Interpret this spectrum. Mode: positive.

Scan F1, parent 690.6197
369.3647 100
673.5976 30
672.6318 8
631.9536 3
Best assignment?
Ion formula probably C47H80NO2+. This scan alone may not settle the call. Much of the strong signal is not assigned to this ion. It comes off at 1701 s.

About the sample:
MS platform: LTQ Velos ETD
Preparation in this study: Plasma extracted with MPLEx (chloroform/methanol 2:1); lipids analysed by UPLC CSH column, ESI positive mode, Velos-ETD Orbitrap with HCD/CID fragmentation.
Method: LC-MS/MS lipidomics, positive mode
Run type: pooled QC
Study: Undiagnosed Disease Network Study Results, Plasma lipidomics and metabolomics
